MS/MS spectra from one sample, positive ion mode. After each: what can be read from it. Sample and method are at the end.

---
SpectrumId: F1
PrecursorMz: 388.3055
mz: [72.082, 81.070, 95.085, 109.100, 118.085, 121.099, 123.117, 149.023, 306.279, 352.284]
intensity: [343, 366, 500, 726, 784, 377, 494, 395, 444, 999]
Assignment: Mass differences fit 2 H2O to 352.284. Small ions: 95.085 C7H11+, 81.070 C6H9+. RT = 4.3 min

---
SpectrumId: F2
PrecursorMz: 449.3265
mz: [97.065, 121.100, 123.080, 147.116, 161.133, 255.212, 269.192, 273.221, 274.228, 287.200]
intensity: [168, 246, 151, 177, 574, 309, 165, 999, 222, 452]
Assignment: Likely formula C27H44O5 ([M+H]+, ion C27H45O5+). RT = 4.4 min

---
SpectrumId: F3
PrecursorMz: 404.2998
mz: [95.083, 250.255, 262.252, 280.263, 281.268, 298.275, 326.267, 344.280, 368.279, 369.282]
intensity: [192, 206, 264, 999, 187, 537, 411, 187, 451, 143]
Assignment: Ion formula probably C21H42NO6+. Confidence 0.55. RT = 4.4 min.
Peaks:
  262.252: C18H32N+
  280.263: C18H34NO+
  326.267: C19H36NO3+ loss of C2H6O3
  368.279: C21H38NO4+ loss of 2 H2O

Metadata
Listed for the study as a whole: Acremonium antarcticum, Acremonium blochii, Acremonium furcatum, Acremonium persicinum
MS platform: impact HD
Preparation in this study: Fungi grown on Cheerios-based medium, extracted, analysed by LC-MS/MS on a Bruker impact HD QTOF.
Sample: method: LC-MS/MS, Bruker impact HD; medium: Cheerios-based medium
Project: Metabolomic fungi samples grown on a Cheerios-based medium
